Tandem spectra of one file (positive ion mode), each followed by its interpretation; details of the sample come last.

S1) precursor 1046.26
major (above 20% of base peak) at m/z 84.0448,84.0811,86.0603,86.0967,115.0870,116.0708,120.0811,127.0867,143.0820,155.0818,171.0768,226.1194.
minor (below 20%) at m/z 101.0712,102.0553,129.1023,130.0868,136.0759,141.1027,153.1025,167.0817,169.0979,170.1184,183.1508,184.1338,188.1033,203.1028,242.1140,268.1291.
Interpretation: Fragments with one fitting formula: 171.0768 C7H11N2O3+, 170.1184 C9H16NO2+, 167.0817 C8H11N2O2+, 155.0818 C7H11N2O2+, 153.1025 C8H13N2O+, 143.0820 C6H11N2O2+, 141.1027 C7H13N2O+, 136.0759 C8H10NO+, 130.0868 C6H12NO2+, 129.1023 C6H13N2O+, 127.0867 C6H11N2O+, 120.0811 C8H10N+, 116.0708 C5H10NO2+, 115.0870 C5H11N2O+, 102.0553 C4H8NO2+, 101.0712 C4H9N2O+, 86.0967 C5H12N+, 86.0603 C4H8NO+, 84.0811 C5H10N+, 84.0448 C4H6NO+. Retention time: 6.4 min.

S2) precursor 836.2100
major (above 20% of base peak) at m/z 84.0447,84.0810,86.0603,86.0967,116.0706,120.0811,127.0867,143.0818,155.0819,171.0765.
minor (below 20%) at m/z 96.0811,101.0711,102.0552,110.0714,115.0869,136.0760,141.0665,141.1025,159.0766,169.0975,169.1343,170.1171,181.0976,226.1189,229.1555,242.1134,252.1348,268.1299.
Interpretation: Fragments with one fitting formula: 171.0765 C7H11N2O3+, 169.1343 C9H17N2O+, 169.0975 C8H13N2O2+, 159.0766 C6H11N2O3+, 155.0819 C7H11N2O2+, 143.0818 C6H11N2O2+, 141.1025 C7H13N2O+, 141.0665 C6H9N2O2+, 136.0760 C8H10NO+, 127.0867 C6H11N2O+, 120.0811 C8H10N+, 116.0706 C5H10NO2+, 115.0869 C5H11N2O+, 110.0714 C5H8N3+, 102.0552 C4H8NO2+, 101.0711 C4H9N2O+, 96.0811 C6H10N+, 86.0967 C5H12N+, 86.0603 C4H8NO+, 84.0810 C5H10N+, 84.0447 C4H6NO+. Retention time: 6.4 min.

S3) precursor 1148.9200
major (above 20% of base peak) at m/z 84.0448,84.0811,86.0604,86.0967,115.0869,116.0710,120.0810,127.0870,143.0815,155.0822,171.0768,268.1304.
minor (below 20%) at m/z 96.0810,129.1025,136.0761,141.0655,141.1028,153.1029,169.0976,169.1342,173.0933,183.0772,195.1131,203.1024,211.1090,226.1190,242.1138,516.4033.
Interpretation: Fragments with one fitting formula: 171.0768 C7H11N2O3+, 169.1342 C9H17N2O+, 169.0976 C8H13N2O2+, 155.0822 C7H11N2O2+, 153.1029 C8H13N2O+, 143.0815 C6H11N2O2+, 141.1028 C7H13N2O+, 141.0655 C6H9N2O2+, 136.0761 C8H10NO+, 129.1025 C6H13N2O+, 127.0870 C6H11N2O+, 120.0810 C8H10N+, 116.0710 C5H10NO2+, 115.0869 C5H11N2O+, 96.0810 C6H10N+, 86.0967 C5H12N+, 86.0604 C4H8NO+, 84.0811 C5H10N+, 84.0448 C4H6NO+. Retention time: 6.4 min.

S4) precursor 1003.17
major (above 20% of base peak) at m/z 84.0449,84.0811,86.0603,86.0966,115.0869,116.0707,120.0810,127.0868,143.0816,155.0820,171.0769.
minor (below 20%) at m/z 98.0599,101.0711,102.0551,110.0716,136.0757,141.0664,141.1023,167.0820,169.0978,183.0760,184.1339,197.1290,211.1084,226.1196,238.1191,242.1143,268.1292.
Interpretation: Fragments with one fitting formula: 171.0769 C7H11N2O3+, 169.0978 C8H13N2O2+, 167.0820 C8H11N2O2+, 155.0820 C7H11N2O2+, 143.0816 C6H11N2O2+, 141.1023 C7H13N2O+, 141.0664 C6H9N2O2+, 136.0757 C8H10NO+, 127.0868 C6H11N2O+, 120.0810 C8H10N+, 116.0707 C5H10NO2+, 115.0869 C5H11N2O+, 110.0716 C5H8N3+, 102.0551 C4H8NO2+, 101.0711 C4H9N2O+, 86.0966 C5H12N+, 86.0603 C4H8NO+, 84.0811 C5H10N+, 84.0449 C4H6NO+. Retention time: 6.4 min.

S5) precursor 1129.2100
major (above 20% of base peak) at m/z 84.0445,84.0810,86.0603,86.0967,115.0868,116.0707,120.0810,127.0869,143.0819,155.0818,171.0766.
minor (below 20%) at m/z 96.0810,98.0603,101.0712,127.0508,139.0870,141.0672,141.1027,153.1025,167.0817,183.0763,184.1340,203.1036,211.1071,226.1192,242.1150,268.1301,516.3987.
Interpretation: Fragments with one fitting formula: 171.0766 C7H11N2O3+, 167.0817 C8H11N2O2+, 155.0818 C7H11N2O2+, 153.1025 C8H13N2O+, 143.0819 C6H11N2O2+, 141.1027 C7H13N2O+, 139.0870 C7H11N2O+, 127.0869 C6H11N2O+, 127.0508 C5H7N2O2+, 120.0810 C8H10N+, 116.0707 C5H10NO2+, 115.0868 C5H11N2O+, 101.0712 C4H9N2O+, 98.0603 C5H8NO+, 96.0810 C6H10N+, 86.0967 C5H12N+, 86.0603 C4H8NO+, 84.0810 C5H10N+, 84.0445 C4H6NO+. Retention time: 6.4 min.

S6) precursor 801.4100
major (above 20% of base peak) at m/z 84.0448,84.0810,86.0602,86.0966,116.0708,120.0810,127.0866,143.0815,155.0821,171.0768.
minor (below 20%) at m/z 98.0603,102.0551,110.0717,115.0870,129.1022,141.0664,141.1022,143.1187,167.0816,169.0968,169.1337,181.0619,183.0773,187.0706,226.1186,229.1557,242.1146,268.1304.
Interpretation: Fragments with one fitting formula: 171.0768 C7H11N2O3+, 169.1337 C9H17N2O+, 155.0821 C7H11N2O2+, 143.1187 C7H15N2O+, 143.0815 C6H11N2O2+, 141.1022 C7H13N2O+, 141.0664 C6H9N2O2+, 129.1022 C6H13N2O+, 127.0866 C6H11N2O+, 120.0810 C8H10N+, 116.0708 C5H10NO2+, 115.0870 C5H11N2O+, 110.0717 C5H8N3+, 102.0551 C4H8NO2+, 86.0966 C5H12N+, 86.0602 C4H8NO+, 84.0810 C5H10N+, 84.0448 C4H6NO+. Retention time: 6.4 min.

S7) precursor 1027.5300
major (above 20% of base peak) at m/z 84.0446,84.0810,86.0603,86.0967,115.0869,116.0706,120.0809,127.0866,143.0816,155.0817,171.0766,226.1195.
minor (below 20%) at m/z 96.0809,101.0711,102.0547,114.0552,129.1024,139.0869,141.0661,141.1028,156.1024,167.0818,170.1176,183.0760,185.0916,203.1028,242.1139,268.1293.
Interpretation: Fragments with one fitting formula: 171.0766 C7H11N2O3+, 167.0818 C8H11N2O2+, 156.1024 C8H14NO2+, 155.0817 C7H11N2O2+, 143.0816 C6H11N2O2+, 141.1028 C7H13N2O+, 141.0661 C6H9N2O2+, 139.0869 C7H11N2O+, 129.1024 C6H13N2O+, 127.0866 C6H11N2O+, 120.0809 C8H10N+, 116.0706 C5H10NO2+, 115.0869 C5H11N2O+, 114.0552 C5H8NO2+, 102.0547 C4H8NO2+, 101.0711 C4H9N2O+, 96.0809 C6H10N+, 86.0967 C5H12N+, 86.0603 C4H8NO+, 84.0810 C5H10N+, 84.0446 C4H6NO+. Retention time: 6.4 min.

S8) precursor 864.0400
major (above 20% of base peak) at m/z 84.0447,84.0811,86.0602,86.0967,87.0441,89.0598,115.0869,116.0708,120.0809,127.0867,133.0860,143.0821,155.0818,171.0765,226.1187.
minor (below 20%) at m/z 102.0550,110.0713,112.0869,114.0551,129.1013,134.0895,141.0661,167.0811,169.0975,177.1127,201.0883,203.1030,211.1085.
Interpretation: Fragments with one fitting formula: 171.0765 C7H11N2O3+, 169.0975 C8H13N2O2+, 155.0818 C7H11N2O2+, 143.0821 C6H11N2O2+, 141.0661 C6H9N2O2+, 133.0860 C6H13O3+, 127.0867 C6H11N2O+, 120.0809 C8H10N+, 116.0708 C5H10NO2+, 115.0869 C5H11N2O+, 114.0551 C5H8NO2+, 112.0869 C5H10N3+, 110.0713 C5H8N3+, 102.0550 C4H8NO2+, 89.0598 C4H9O2+, 87.0441 C4H7O2+, 86.0967 C5H12N+, 86.0602 C4H8NO+, 84.0811 C5H10N+, 84.0447 C4H6NO+. Retention time: 6.5 min.

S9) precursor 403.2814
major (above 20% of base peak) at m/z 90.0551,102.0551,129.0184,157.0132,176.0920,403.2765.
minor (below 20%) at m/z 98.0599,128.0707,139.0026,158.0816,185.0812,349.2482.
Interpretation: Fragments with one fitting formula: 158.0816 C7H12NO3+, 128.0707 C6H10NO2+, 102.0551 C4H8NO2+, 90.0551 C3H8NO2+. Retention time: 6.5 min.

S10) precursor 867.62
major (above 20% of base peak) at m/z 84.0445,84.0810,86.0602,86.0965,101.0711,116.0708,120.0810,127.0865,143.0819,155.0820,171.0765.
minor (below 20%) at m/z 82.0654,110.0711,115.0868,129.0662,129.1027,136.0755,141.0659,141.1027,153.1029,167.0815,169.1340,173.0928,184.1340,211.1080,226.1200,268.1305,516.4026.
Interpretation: Fragments with one fitting formula: 171.0765 C7H11N2O3+, 169.1340 C9H17N2O+, 155.0820 C7H11N2O2+, 153.1029 C8H13N2O+, 143.0819 C6H11N2O2+, 141.1027 C7H13N2O+, 141.0659 C6H9N2O2+, 129.1027 C6H13N2O+, 129.0662 C5H9N2O2+, 120.0810 C8H10N+, 116.0708 C5H10NO2+, 115.0868 C5H11N2O+, 110.0711 C5H8N3+, 101.0711 C4H9N2O+, 86.0965 C5H12N+, 86.0602 C4H8NO+, 84.0810 C5H10N+, 84.0445 C4H6NO+, 82.0654 C5H8N+. Retention time: 6.5 min.

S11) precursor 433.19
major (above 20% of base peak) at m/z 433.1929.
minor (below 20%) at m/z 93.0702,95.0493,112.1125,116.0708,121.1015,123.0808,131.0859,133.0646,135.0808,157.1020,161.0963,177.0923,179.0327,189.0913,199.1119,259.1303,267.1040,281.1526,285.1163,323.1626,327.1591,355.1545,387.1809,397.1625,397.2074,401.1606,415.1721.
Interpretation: Fragments with one fitting formula: 157.1020 C12H13+, 135.0808 C9H11O+, 131.0859 C10H11+, 123.0808 C8H11O+, 121.1015 C9H13+, 116.0708 C5H10NO2+, 112.1125 C7H14N+, 95.0493 C6H7O+, 93.0702 C7H9+. Retention time: 6.5 min.

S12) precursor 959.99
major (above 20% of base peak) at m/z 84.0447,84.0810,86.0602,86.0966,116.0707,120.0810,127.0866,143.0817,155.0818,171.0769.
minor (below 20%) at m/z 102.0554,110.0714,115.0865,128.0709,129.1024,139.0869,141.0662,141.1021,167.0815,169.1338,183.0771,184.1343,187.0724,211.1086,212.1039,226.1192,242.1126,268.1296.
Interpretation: Fragments with one fitting formula: 171.0769 C7H11N2O3+, 169.1338 C9H17N2O+, 155.0818 C7H11N2O2+, 143.0817 C6H11N2O2+, 141.0662 C6H9N2O2+, 139.0869 C7H11N2O+, 129.1024 C6H13N2O+, 128.0709 C6H10NO2+, 127.0866 C6H11N2O+, 120.0810 C8H10N+, 116.0707 C5H10NO2+, 115.0865 C5H11N2O+, 110.0714 C5H8N3+, 102.0554 C4H8NO2+, 86.0966 C5H12N+, 86.0602 C4H8NO+, 84.0810 C5H10N+, 84.0447 C4H6NO+. Retention time: 6.6 min.

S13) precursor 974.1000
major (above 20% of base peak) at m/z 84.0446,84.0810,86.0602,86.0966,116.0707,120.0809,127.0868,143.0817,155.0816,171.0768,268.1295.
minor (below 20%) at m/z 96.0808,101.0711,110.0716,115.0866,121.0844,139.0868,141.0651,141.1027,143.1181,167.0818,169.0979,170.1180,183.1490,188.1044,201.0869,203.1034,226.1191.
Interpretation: Fragments with one fitting formula: 171.0768 C7H11N2O3+, 170.1180 C9H16NO2+, 167.0818 C8H11N2O2+, 155.0816 C7H11N2O2+, 143.1181 C7H15N2O+, 143.0817 C6H11N2O2+, 141.1027 C7H13N2O+, 139.0868 C7H11N2O+, 127.0868 C6H11N2O+, 120.0809 C8H10N+, 116.0707 C5H10NO2+, 115.0866 C5H11N2O+, 110.0716 C5H8N3+, 101.0711 C4H9N2O+, 96.0808 C6H10N+, 86.0966 C5H12N+, 86.0602 C4H8NO+, 84.0810 C5H10N+, 84.0446 C4H6NO+. Retention time: 6.7 min.

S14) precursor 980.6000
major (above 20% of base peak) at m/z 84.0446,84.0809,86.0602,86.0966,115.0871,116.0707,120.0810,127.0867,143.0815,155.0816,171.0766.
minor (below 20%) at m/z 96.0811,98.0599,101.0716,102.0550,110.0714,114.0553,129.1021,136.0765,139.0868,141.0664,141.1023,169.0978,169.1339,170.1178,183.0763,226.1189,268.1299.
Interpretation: Fragments with one fitting formula: 171.0766 C7H11N2O3+, 170.1178 C9H16NO2+, 169.1339 C9H17N2O+, 169.0978 C8H13N2O2+, 155.0816 C7H11N2O2+, 143.0815 C6H11N2O2+, 141.1023 C7H13N2O+, 141.0664 C6H9N2O2+, 139.0868 C7H11N2O+, 136.0765 C8H10NO+, 127.0867 C6H11N2O+, 120.0810 C8H10N+, 116.0707 C5H10NO2+, 115.0871 C5H11N2O+, 114.0553 C5H8NO2+, 110.0714 C5H8N3+, 102.0550 C4H8NO2+, 101.0716 C4H9N2O+, 96.0811 C6H10N+, 86.0966 C5H12N+, 86.0602 C4H8NO+, 84.0809 C5H10N+, 84.0446 C4H6NO+. Retention time: 6.7 min.

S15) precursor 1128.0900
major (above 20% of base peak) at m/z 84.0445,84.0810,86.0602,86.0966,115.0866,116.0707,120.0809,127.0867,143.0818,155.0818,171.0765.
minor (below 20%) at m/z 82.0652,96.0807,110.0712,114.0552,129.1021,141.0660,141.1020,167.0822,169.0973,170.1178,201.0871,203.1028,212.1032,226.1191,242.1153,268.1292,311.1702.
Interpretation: Fragments with one fitting formula: 171.0765 C7H11N2O3+, 170.1178 C9H16NO2+, 169.0973 C8H13N2O2+, 167.0822 C8H11N2O2+, 155.0818 C7H11N2O2+, 143.0818 C6H11N2O2+, 141.0660 C6H9N2O2+, 127.0867 C6H11N2O+, 120.0809 C8H10N+, 116.0707 C5H10NO2+, 115.0866 C5H11N2O+, 114.0552 C5H8NO2+, 110.0712 C5H8N3+, 96.0807 C6H10N+, 86.0966 C5H12N+, 86.0602 C4H8NO+, 84.0810 C5H10N+, 84.0445 C4H6NO+, 82.0652 C5H8N+. Retention time: 6.7 min.

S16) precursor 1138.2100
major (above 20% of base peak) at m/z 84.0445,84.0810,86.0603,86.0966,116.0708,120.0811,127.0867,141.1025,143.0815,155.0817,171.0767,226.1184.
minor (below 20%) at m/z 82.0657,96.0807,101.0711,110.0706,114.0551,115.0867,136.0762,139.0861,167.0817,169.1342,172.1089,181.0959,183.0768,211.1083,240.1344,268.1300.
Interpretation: Fragments with one fitting formula: 171.0767 C7H11N2O3+, 169.1342 C9H17N2O+, 167.0817 C8H11N2O2+, 155.0817 C7H11N2O2+, 143.0815 C6H11N2O2+, 141.1025 C7H13N2O+, 136.0762 C8H10NO+, 127.0867 C6H11N2O+, 120.0811 C8H10N+, 116.0708 C5H10NO2+, 115.0867 C5H11N2O+, 114.0551 C5H8NO2+, 101.0711 C4H9N2O+, 96.0807 C6H10N+, 86.0966 C5H12N+, 86.0603 C4H8NO+, 84.0810 C5H10N+, 84.0445 C4H6NO+, 82.0657 C5H8N+. Retention time: 6.7 min.

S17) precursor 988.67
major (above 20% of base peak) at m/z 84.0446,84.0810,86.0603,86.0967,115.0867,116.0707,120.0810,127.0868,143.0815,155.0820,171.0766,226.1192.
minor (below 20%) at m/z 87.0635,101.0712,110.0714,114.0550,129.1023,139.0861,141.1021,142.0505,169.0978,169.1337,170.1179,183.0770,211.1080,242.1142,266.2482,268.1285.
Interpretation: Fragments with one fitting formula: 171.0766 C7H11N2O3+, 170.1179 C9H16NO2+, 169.1337 C9H17N2O+, 169.0978 C8H13N2O2+, 155.0820 C7H11N2O2+, 143.0815 C6H11N2O2+, 142.0505 C6H8NO3+, 129.1023 C6H13N2O+, 127.0868 C6H11N2O+, 120.0810 C8H10N+, 116.0707 C5H10NO2+, 115.0867 C5H11N2O+, 114.0550 C5H8NO2+, 110.0714 C5H8N3+, 101.0712 C4H9N2O+, 86.0967 C5H12N+, 86.0603 C4H8NO+, 84.0810 C5H10N+, 84.0446 C4H6NO+. Retention time: 6.7 min.

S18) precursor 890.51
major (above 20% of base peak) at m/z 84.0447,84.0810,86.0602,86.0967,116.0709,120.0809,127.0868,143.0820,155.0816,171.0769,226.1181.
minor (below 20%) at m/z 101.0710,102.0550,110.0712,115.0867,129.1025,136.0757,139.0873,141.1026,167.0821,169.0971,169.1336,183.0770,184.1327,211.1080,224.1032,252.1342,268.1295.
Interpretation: Fragments with one fitting formula: 171.0769 C7H11N2O3+, 169.1336 C9H17N2O+, 167.0821 C8H11N2O2+, 155.0816 C7H11N2O2+, 143.0820 C6H11N2O2+, 141.1026 C7H13N2O+, 139.0873 C7H11N2O+, 136.0757 C8H10NO+, 129.1025 C6H13N2O+, 127.0868 C6H11N2O+, 120.0809 C8H10N+, 116.0709 C5H10NO2+, 115.0867 C5H11N2O+, 110.0712 C5H8N3+, 102.0550 C4H8NO2+, 101.0710 C4H9N2O+, 86.0967 C5H12N+, 86.0602 C4H8NO+, 84.0810 C5H10N+, 84.0447 C4H6NO+. Retention time: 6.8 min.

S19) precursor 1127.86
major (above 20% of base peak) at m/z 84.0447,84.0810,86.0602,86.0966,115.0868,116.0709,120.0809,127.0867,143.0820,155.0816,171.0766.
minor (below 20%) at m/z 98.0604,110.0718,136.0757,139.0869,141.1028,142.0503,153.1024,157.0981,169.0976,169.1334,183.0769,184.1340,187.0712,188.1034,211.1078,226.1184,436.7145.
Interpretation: Fragments with one fitting formula: 171.0766 C7H11N2O3+, 169.0976 C8H13N2O2+, 155.0816 C7H11N2O2+, 153.1024 C8H13N2O+, 143.0820 C6H11N2O2+, 142.0503 C6H8NO3+, 141.1028 C7H13N2O+, 139.0869 C7H11N2O+, 136.0757 C8H10NO+, 127.0867 C6H11N2O+, 120.0809 C8H10N+, 116.0709 C5H10NO2+, 115.0868 C5H11N2O+, 98.0604 C5H8NO+, 86.0966 C5H12N+, 86.0602 C4H8NO+, 84.0810 C5H10N+, 84.0447 C4H6NO+. Retention time: 6.8 min.

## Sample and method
Source given for the study: environmental samples
Instrument: Q Exactive
Material: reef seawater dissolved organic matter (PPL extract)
Extract: solid-phase extraction (PPL)
Setting: coral reef, Moorea
Project: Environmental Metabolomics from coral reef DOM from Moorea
